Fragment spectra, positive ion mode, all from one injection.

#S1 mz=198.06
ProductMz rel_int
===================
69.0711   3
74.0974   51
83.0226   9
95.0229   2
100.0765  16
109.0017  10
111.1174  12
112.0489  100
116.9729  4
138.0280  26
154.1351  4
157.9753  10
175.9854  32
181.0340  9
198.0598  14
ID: Fragments with one fitting formula: 100.0765 C5H10NO+. Retention 492 s.

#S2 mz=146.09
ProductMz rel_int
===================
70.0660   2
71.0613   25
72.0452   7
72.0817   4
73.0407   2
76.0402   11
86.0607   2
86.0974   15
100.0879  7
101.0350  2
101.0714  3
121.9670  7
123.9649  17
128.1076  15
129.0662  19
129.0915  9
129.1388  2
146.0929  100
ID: Fragments with one fitting formula: 86.0974 C5H12N+, 72.0817 C4H10N+, 71.0613 C3H7N2+, 70.0660 C4H8N+. Retention 507 s.

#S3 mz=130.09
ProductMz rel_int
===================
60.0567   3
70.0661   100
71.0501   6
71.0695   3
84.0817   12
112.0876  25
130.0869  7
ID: Unknown. Retention 508 s.

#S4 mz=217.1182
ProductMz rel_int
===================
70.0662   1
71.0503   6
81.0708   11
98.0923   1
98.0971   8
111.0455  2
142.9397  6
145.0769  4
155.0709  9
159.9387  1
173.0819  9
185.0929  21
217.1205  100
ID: Fragments with one fitting formula: 98.0971 C6H12N+, 81.0708 C6H9+, 71.0503 C4H7O+, 70.0662 C4H8N+. Retention 501 s.

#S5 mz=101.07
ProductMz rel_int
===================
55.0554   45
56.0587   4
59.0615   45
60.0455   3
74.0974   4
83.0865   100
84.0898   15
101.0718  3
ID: Fragments with one fitting formula: 59.0615 C2H7N2+. Retention 493 s.

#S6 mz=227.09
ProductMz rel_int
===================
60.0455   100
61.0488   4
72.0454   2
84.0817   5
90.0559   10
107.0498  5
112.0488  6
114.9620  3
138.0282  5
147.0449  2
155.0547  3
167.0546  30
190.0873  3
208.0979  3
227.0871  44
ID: Fragments with one fitting formula: 90.0559 C3H8NO2+, 84.0817 C5H10N+, 60.0455 C2H6NO+. Retention 501 s.

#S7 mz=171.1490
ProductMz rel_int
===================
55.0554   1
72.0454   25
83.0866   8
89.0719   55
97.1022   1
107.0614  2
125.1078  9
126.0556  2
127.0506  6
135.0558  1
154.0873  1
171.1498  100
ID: Fragments with one fitting formula: 125.1078 C7H13N2+, 89.0719 C3H9N2O+, 83.0866 C6H11+, 72.0454 C3H6NO+. Retention 495 s.

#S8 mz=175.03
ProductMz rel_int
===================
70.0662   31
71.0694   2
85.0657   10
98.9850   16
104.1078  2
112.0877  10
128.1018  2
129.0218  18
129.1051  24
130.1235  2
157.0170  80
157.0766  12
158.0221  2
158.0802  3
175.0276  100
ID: Unknown. Retention 504 s.

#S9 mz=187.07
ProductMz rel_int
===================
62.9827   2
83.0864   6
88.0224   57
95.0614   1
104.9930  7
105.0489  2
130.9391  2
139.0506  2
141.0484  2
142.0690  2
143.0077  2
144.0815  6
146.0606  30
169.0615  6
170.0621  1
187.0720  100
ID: Not annotated. Retention 509 s.

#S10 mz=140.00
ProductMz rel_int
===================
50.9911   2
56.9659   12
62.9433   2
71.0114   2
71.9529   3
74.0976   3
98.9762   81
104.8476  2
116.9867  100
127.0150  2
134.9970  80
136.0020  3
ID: Reads as inorganic or metal-containing ion. Retention 495 s.

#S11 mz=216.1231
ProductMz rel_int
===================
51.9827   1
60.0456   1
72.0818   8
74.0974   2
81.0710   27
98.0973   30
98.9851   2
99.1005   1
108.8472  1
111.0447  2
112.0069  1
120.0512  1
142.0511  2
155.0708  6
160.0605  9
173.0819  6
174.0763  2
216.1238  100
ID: Fragments with one fitting formula: 142.0511 C6H8NO3+, 111.0447 C6H7O2+, 98.0973 C6H12N+, 81.0710 C6H9+, 74.0974 C4H12N+, 72.0818 C4H10N+. Retention 491 s.

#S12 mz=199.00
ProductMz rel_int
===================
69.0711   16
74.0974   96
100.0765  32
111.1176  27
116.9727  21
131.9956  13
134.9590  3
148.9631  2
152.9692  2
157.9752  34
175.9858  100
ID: Reads as metal adduct ion. Retention 507 s.

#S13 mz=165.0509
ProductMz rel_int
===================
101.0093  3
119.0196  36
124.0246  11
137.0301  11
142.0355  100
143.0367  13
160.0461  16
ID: Reads as magnesium adduct ion (MgC6H9N2O2+). Retention 503 s.

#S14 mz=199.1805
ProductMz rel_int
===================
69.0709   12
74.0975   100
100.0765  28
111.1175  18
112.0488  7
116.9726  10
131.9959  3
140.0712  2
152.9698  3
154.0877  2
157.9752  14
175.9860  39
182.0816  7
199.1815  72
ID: Fragments with one fitting formula: 111.1175 C8H15+, 100.0765 C5H10NO+, 74.0975 C4H12N+, 69.0709 C5H9+. Retention 489 s.

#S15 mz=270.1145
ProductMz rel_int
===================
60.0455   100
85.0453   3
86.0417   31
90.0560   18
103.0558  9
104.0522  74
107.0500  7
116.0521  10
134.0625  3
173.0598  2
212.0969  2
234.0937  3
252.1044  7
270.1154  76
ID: Fragments with one fitting formula: 107.0500 C7H7O+, 90.0560 C3H8NO2+, 60.0455 C2H6NO+. Retention 497 s.

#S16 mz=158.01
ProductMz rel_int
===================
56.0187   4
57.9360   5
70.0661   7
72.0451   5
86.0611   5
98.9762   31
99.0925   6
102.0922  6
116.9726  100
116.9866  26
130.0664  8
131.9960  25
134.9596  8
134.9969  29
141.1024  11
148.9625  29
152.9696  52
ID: Reads as inorganic or metal-containing ion. Retention 507 s.

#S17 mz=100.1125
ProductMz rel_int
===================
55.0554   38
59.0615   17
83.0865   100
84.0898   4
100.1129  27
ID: Fragments with one fitting formula: 83.0865 C6H11+. Retention 488 s.

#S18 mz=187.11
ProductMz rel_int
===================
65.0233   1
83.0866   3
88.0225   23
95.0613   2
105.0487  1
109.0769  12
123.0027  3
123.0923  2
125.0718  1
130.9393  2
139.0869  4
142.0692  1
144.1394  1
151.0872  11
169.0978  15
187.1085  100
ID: Fragments with one fitting formula: 123.0923 C7H11N2+, 109.0769 C6H9N2+, 95.0613 C5H7N2+, 83.0866 C6H11+. Retention 499 s.

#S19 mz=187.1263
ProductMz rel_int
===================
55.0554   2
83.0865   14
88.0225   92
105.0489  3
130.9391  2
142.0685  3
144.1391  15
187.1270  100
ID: Fragments with one fitting formula: 83.0865 C6H11+. Retention 488 s.

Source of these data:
Organism or sample type: Paenibacillus_sp
MS platform: Q Exactive
Preparation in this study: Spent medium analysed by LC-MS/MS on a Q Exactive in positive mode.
Sample: strain: URHA0014; material: spent medium; method: Q Exactive, positive mode, LC-MS/MS; treatment: bacterial isolate incubation in plant exudates
Project: Avena isolates exudates uptake
